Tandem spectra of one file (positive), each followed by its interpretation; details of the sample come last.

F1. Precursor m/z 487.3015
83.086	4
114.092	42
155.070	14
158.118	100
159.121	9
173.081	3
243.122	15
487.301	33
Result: Formula candidates: C24H43N2O8+, score 0.32. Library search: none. Eluted at 122 s.

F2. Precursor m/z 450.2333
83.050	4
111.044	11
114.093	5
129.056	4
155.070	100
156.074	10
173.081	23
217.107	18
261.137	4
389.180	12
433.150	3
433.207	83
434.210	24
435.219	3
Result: Likely 1,4,7,14,17,20-hexaoxacyclohexacosane-8,13,21,26-tetrone, O=C1CCCCC(=O)OCCOCCOC(=O)CCCCC(=O)OCCOCCO1 (C20H32O10, [M+NH4]+). Confidence 0.74. Eluted at 111 s.
Chance of each structure for C20H32O10 [M+NH4]+: 1,4,7,14,17,20-hexaoxacyclohexacosane-8,13,21,26-tetrone, O=C1CCCCC(=O)OCCOCCOC(=O)CCCCC(=O)OCCOCCO1: 0.74; other: 0.26
Peaks: 433.207 C20H33O10+; 389.180 C18H29O9+; 217.107 C10H17O5+; 173.081 C8H13O4+; 111.044 C6H7O2+; 83.050 C5H7O+

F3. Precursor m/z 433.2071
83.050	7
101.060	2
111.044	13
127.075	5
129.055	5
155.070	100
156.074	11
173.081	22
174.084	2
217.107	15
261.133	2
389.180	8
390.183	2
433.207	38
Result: Tentatively 1,4,7,14,17,20-hexaoxacyclohexacosane-8,13,21,26-tetrone, O=C1CCCCC(=O)OCCOCCOC(=O)CCCCC(=O)OCCOCCO1 (C20H32O10, [M+H]+). Likely class: Carboxylic acids and derivatives. Confidence 0.67. Eluted at 121 s.
Chance of each structure for C20H32O10 [M+H]+: 1,4,7,14,17,20-hexaoxacyclohexacosane-8,13,21,26-tetrone, O=C1CCCCC(=O)OCCOCCOC(=O)CCCCC(=O)OCCOCCO1: 0.67; other: 0.33
Peaks: 433.207 precursor; 389.180 C18H29O9+; 217.107 C10H17O5+; 173.081 C8H13O4+; 129.055 C6H9O3+; 127.075 C7H11O2+; 111.044 C6H7O2+; 83.050 C5H7O+

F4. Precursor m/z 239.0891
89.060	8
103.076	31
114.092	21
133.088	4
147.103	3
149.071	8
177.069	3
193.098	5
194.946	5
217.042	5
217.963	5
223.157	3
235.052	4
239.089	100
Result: Tentative composition C10H16NaO5+. This ion alone may not settle the call. Eluted at 122 s.

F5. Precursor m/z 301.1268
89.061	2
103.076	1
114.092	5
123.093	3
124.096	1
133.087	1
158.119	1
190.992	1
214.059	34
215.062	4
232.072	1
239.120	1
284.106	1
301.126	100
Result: C13H18N4NaO3+; most likely C13H18N4O3 as [M+Na]+. No structure assigned. This ion alone may not settle the call. Confidence 0.79. Eluted at 116 s.
Peaks: 301.126 precursor; 214.059 C9H9N3NaO2+; 123.093 C7H11N2+; 114.092 C6H12NO+

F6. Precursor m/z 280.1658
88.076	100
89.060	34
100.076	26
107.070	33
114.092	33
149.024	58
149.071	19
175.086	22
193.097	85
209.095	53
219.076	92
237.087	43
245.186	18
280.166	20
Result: Tentative composition C14H22N3O3+. Confidence 0.52. Eluted at 109 s.
Peaks: 280.166 precursor; 193.097 C10H13N2O2+; 175.086 C10H11N2O+; 149.071 C8H9N2O+; 149.024 C8H5O3+; 114.092 C6H12NO+; 107.070 C4H11O3+; 100.076 C5H10NO+; 88.076 C4H10NO+

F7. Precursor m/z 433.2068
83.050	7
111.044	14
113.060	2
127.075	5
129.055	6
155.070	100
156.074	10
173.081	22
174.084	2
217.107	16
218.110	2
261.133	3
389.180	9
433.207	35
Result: Tentatively 1,4,7,14,17,20-hexaoxacyclohexacosane-8,13,21,26-tetrone, O=C1CCCCC(=O)OCCOCCOC(=O)CCCCC(=O)OCCOCCO1 (C20H32O10, [M+H]+). Confidence 0.67. Eluted at 115 s.
Chance of each structure for C20H32O10 [M+H]+: 1,4,7,14,17,20-hexaoxacyclohexacosane-8,13,21,26-tetrone, O=C1CCCCC(=O)OCCOCCOC(=O)CCCCC(=O)OCCOCCO1: 0.67; other: 0.33
Peaks: 433.207 precursor; 389.180 C18H29O9+; 217.107 C10H17O5+; 173.081 C8H13O4+; 129.055 C6H9O3+; 127.075 C7H11O2+; 111.044 C6H7O2+; 83.050 C5H7O+

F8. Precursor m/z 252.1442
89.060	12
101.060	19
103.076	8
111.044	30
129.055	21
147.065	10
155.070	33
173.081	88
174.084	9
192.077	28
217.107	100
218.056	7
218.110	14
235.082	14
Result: Tentatively 6-[2-(2-hydroxyethoxy)ethoxy]-6-oxohexanoic acid, O=C(O)CCCCC(=O)OCCOCCO or a related isomer (C10H18O6, [M+NH4]+). Confidence 0.52. Eluted at 112 s.
Chance of each structure for C10H18O6 [M+NH4]+: 6-[2-(2-hydroxyethoxy)ethoxy]-6-oxohexanoic acid, O=C(O)CCCCC(=O)OCCOCCO: 0.41; bis(2-hydroxyethyl) hexanedioate, O=C(CCCCC(=O)OCCO)OCCO: 0.22; bis(2-hydroxyethyl) 3-methylpentanedioate, CC(CC(=O)OCCO)CC(=O)OCCO: 0.04; other: 0.33
Peaks: 217.107 C10H17O5+; 173.081 C8H13O4+; 147.065 C6H11O4+; 129.055 C6H9O3+; 111.044 C6H7O2+; 103.076 C5H11O2+; 101.060 C5H9O2+; 89.060 C4H9O2+

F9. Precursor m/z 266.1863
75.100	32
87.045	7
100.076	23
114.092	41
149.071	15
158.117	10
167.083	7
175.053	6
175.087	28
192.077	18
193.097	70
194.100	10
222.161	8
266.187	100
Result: The ion is C14H24N3O2+. A better scan would help confirm this. Confidence 0.97. Eluted at 117 s.
Peaks: 266.187 precursor; 222.161 C12H20N3O+; 193.097 C10H13N2O2+; 167.083 C8H11N2O2+; 158.117 C8H16NO2+; 149.071 C8H9N2O+; 114.092 C6H12NO+; 100.076 C5H10NO+; 87.045 C4H7O2+

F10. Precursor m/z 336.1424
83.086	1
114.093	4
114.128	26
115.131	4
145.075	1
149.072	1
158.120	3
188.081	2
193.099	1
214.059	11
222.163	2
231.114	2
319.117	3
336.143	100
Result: Tentative composition C16H19N5NaO2+. A better scan would help confirm this. Eluted at 118 s.

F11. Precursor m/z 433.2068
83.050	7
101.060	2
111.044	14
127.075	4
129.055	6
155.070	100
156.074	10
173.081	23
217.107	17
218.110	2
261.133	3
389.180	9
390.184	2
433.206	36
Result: Tentatively 1,4,7,14,17,20-hexaoxacyclohexacosane-8,13,21,26-tetrone, O=C1CCCCC(=O)OCCOCCOC(=O)CCCCC(=O)OCCOCCO1 (C20H32O10, [M+H]+). Confidence 0.67. Eluted at 110 s.
Chance of each structure for C20H32O10 [M+H]+: 1,4,7,14,17,20-hexaoxacyclohexacosane-8,13,21,26-tetrone, O=C1CCCCC(=O)OCCOCCOC(=O)CCCCC(=O)OCCOCCO1: 0.67; other: 0.33
Peaks: 433.206 precursor; 389.180 C18H29O9+; 217.107 C10H17O5+; 173.081 C8H13O4+; 129.055 C6H9O3+; 127.075 C7H11O2+; 111.044 C6H7O2+; 83.050 C5H7O+

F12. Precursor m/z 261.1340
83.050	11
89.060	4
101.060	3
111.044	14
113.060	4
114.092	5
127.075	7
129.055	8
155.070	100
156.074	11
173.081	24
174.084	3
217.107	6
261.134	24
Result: Probably not a sample metabolite as such: magnesium adduct ion, MgC12H19N3O2+. Confidence 0.65. Eluted at 124 s.

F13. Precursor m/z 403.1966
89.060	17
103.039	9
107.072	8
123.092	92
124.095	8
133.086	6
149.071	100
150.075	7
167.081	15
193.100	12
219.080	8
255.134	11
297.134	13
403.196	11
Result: By mass alone: 103.039 C4H7O3+, 89.060 C4H9O2+. Formula candidates: C20H27N4O5+, score 0.14. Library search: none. Eluted at 123 s.

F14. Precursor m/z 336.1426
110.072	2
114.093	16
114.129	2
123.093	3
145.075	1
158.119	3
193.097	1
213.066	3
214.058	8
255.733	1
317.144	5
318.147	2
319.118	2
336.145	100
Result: Tentative composition C16H19N5NaO2+. A better scan would help confirm this. Confidence 0.67. Eluted at 124 s.
Peaks: 336.145 precursor; 319.118 C16H16N4NaO2+; 214.058 C9H9N3NaO2+; 193.097 C10H13N2O2+; 158.119 C8H16NO2+; 123.093 C7H11N2+; 114.093 C6H12NO+; 110.072 C5H8N3+

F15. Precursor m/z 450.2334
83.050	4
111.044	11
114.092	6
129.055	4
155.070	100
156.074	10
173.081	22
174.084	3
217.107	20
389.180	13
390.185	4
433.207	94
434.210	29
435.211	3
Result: Likely 1,4,7,14,17,20-hexaoxacyclohexacosane-8,13,21,26-tetrone, O=C1CCCCC(=O)OCCOCCOC(=O)CCCCC(=O)OCCOCCO1 (C20H32O10, [M+NH4]+). Confidence 0.74. Eluted at 116 s.
Chance of each structure for C20H32O10 [M+NH4]+: 1,4,7,14,17,20-hexaoxacyclohexacosane-8,13,21,26-tetrone, O=C1CCCCC(=O)OCCOCCOC(=O)CCCCC(=O)OCCOCCO1: 0.74; other: 0.26
Peaks: 433.207 C20H33O10+; 389.180 C18H29O9+; 217.107 C10H17O5+; 173.081 C8H13O4+; 111.044 C6H7O2+

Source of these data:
Organism or sample type: Homo sapiens
Instrument: Q Exactive
Preparation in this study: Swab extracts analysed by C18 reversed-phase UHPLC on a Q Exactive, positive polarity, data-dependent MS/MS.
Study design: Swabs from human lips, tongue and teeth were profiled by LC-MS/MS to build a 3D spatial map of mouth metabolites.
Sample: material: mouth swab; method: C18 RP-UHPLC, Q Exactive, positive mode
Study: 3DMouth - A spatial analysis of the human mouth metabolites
Tags: Human, Swab, Mouth, Teeth
MassIVE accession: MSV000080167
